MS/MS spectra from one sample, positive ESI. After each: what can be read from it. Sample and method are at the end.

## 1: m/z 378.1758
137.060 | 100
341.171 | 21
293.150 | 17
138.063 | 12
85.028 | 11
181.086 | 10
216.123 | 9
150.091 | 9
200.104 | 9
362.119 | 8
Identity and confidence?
Best ion formula, uncertain: C16H28NO9+. Confidence 0.76. Elutes at 0.6 min.
Possible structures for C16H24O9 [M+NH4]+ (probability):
- 0.17 COc1cc(OC2OC(CO)C(O)C(O)C2O)ccc1CC(O)CO
- 0.04 COc1cc(CC(O)CO)ccc1OC1OC(CO)C(O)C(O)C1O
- 0.79 none of these

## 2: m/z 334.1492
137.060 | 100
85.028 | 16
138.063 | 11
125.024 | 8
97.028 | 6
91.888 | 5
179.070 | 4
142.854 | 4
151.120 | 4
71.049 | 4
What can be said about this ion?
Likely 2-Hydroxy-4-(2-hydroxyethyl)phenyl-beta-D-glucopyranoside, OCCc1ccc(OC2OC(CO)C(O)C(O)C2O)c(O)c1 or a close isomer (C14H20O8, [M+NH4]+). Confidence 0.73. Elutes at 0.7 min.
Possible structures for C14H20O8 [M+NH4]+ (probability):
- 0.11 2-Hydroxy-4-(2-hydroxyethyl)phenyl-beta-D-glucopyranoside, OCCc1ccc(OC2OC(CO)C(O)C(O)C2O)c(O)c1
- 0.08 Hydroxytyrosol 1-O-glucoside, OCC1OC(OCCc2ccc(O)c(O)c2)C(O)C(O)C1O
- 0.05 Cimidahurinine, OCCc1ccc(O)c(OC2OC(CO)C(O)C(O)C2O)c1
- 0.76 none of these

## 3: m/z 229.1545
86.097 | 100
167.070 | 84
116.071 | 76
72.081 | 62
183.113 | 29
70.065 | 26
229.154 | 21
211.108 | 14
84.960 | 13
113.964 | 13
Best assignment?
Precursor loses C2H6O to 183.113. C11H21N2O3+; most likely C11H20N2O3 as [M+H]+. No structure assigned. Likely class: Carboxylic acids and derivatives. Confidence 0.85. Elutes at 0.8 min.
Possible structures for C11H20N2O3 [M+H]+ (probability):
- 0.20 Leucylproline, CC(C)CC(N)C(=O)N1CCCC1C(=O)O
- 0.80 none of these

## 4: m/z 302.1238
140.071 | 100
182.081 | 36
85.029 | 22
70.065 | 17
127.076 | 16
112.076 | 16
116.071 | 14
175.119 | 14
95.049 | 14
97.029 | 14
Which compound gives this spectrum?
Precursor loses C6H10O5 to 140.071. C13H20NO7+; most likely C13H19NO7 as [M+H]+. No structure assigned. Confidence 0.80. Elutes at 1.1 min.
Possible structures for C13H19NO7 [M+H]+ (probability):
- 0.39 CCC1=C(C)C(=O)N(C2OC(CO)C(O)C(O)C2O)C1=O
- 0.61 none of these

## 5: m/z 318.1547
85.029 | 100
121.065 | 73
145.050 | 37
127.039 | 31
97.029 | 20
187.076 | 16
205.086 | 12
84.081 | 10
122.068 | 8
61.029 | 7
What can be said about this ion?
[M+NH4]+ of C14H20O7; a weak lead is Salidroside, OCC1OC(OCCc2ccc(O)cc2)C(O)C(O)C1O or something close to it. Confidence 0.68. Elutes at 1.2 min.
Possible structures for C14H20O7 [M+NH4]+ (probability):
- 0.68 Salidroside, OCC1OC(OCCc2ccc(O)cc2)C(O)C(O)C1O
- 0.09 OCCc1ccc(OC2OC(CO)C(O)C(O)C2O)cc1
- 0.23 none of these

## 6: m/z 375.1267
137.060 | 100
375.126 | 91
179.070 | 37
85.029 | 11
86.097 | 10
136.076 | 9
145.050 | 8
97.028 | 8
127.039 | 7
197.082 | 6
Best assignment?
Low-mass fragments fit 137.060 C8H9O2+, 86.097 C5H12N+, 85.029 C4H5O2+. Formula: undetermined. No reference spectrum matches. Elutes at 2.1 min.

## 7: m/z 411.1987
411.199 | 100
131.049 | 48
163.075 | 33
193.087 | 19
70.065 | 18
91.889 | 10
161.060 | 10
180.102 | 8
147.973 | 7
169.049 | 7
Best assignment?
Low-mass fragments fit 70.065 C4H8N+. Formula: undetermined. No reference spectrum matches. Elutes at 2.7 min.

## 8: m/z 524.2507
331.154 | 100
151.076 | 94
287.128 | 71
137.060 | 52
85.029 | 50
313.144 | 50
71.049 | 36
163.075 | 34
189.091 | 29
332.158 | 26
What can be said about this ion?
Likely Icariside E4, COc1cc(C2Oc3c(OC)cc(CCCO)cc3C2CO)ccc1OC1OC(C)C(O)C(O)C1O or a close isomer (C26H34O10, [M+NH4]+). Confidence 0.76. Elutes at 3.0 min.
Possible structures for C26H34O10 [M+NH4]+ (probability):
- 0.76 Icariside E4, COc1cc(C2Oc3c(OC)cc(CCCO)cc3C2CO)ccc1OC1OC(C)C(O)C(O)C1O
- 0.05 COc1ccc(C2Oc3c(OC)cc(CCCO)cc3C2COC2OC(C)C(O)C(O)C2O)cc1O
- 0.04 Dihydrodehydrodiconiferyl alcohol 9-O-, COc1cc(C2Oc3c(OC)cc(CCCO)cc3C2COC2OC(C)C(O)C(O)C2O)ccc1O
- 0.15 none of these

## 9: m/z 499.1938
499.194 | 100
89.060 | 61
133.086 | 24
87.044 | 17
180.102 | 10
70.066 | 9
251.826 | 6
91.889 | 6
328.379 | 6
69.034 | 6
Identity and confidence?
Low-mass fragments fit 133.086 C6H13O3+, 89.060 C4H9O2+, 87.044 C4H7O2+. Formula: undetermined. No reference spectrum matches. Elutes at 3.1 min.

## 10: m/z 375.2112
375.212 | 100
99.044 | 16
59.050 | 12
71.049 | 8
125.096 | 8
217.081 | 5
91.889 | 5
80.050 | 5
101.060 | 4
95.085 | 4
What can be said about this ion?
Low-mass fragments fit 99.044 C5H7O2+, 71.049 C4H7O+, 59.050 C3H7O+. Formula: undetermined. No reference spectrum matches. Elutes at 3.9 min.
